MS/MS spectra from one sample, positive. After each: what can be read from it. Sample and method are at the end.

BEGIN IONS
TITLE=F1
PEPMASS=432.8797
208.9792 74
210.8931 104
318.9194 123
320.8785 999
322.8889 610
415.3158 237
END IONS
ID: Likely inorganic or metal-containing ion. Estimated probability 0.80. Retention time: 4886 s.

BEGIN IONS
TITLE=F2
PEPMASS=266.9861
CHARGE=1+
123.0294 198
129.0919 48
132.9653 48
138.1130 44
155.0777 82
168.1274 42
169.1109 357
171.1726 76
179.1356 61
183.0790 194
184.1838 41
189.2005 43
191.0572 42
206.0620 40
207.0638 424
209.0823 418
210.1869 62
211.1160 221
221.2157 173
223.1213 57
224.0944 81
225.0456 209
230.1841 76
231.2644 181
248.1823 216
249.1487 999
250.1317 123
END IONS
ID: Likely inorganic or metal-containing ion. This scan alone may not settle the call. Estimated probability 0.78. Retention time: 4847 s.

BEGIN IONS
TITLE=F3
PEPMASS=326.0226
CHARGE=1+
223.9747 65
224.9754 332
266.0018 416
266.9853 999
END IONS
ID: Likely inorganic or metal-containing ion. Estimated probability 0.80. Retention time: 4867 s.

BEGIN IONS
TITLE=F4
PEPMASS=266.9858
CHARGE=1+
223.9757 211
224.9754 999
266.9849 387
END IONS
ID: Likely inorganic or metal-containing ion. Estimated probability 0.80. Retention time: 4785 s.

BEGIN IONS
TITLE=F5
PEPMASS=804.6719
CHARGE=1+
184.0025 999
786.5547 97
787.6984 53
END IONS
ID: Ion formula probably C49H90NO7+. Estimated probability 0.57. Retention time: 4788 s.

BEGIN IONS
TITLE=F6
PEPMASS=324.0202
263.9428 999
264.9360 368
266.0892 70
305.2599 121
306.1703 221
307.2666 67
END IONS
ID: Likely inorganic or metal-containing ion. This scan alone may not settle the call. Estimated probability 0.78. Retention time: 4876 s.

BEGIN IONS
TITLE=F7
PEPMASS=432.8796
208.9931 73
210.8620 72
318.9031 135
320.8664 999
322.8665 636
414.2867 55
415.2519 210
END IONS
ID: Likely inorganic or metal-containing ion. Estimated probability 0.80. Retention time: 4763 s.

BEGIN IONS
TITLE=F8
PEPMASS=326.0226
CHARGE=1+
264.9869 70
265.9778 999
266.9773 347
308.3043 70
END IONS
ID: Likely inorganic or metal-containing ion. This scan alone may not settle the call. Estimated probability 0.78. Retention time: 4805 s.

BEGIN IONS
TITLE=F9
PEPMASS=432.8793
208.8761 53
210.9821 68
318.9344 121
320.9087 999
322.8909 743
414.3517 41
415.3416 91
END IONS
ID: Likely inorganic or metal-containing ion. This scan alone may not settle the call. Estimated probability 0.76. Retention time: 4825 s.

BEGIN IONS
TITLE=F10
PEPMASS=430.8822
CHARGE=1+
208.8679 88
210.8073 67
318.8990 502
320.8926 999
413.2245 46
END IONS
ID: Likely inorganic or metal-containing ion. This scan alone may not settle the call. Estimated probability 0.75. Retention time: 4772 s.

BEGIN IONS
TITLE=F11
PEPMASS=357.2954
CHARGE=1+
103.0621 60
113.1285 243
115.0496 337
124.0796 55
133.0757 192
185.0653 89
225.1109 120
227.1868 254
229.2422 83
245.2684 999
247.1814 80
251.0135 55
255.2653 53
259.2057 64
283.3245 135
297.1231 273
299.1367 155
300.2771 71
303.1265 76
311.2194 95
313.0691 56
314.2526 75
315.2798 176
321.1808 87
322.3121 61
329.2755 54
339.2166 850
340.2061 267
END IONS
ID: Fragments with one fitting formula: 133.0757 C8H9N2+, 115.0496 C4H7N2O2+. No confident formula. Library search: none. Retention time: 4840 s.

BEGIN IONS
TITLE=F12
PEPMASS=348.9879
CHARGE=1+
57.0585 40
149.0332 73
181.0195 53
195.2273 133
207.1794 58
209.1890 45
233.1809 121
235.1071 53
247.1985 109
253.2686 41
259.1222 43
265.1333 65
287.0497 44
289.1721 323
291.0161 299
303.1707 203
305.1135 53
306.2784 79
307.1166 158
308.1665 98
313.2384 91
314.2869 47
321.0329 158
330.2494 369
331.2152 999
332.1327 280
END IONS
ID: Likely inorganic or metal-containing ion. This scan alone may not settle the call. Estimated probability 0.78. Retention time: 4864 s.

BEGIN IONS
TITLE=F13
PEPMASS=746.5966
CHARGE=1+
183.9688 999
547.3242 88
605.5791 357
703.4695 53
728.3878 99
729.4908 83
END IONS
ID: Precursor loses C2H8NO4P to 605.5791. Ranked ion formulas (unconfirmed): C42H86NO5P2+ 0.11. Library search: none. Retention time: 4862 s.

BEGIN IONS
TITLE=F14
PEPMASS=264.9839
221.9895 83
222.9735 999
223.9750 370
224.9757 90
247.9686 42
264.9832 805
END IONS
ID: Likely inorganic or metal-containing ion. Estimated probability 0.80. Retention time: 4789 s.

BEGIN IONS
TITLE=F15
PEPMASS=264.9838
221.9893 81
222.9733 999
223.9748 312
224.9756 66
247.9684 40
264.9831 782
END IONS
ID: Likely inorganic or metal-containing ion. Estimated probability 0.80. Retention time: 4850 s.

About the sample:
Sample origin: Homo sapiens
MS platform: LTQ Orbitrap Velos
Preparation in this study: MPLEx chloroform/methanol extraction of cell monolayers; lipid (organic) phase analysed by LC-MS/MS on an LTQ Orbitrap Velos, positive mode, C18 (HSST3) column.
Sample: method: lipidomics LC-MS/MS, positive mode, C18 column, LTQ Orbitrap Velos; time: 12 h; extract: MPLEx chloroform/methanol, organic phase (lipids); material: cultured lung cells, lipid extract; strain: Calu-3; treatment: mock infection
Dataset: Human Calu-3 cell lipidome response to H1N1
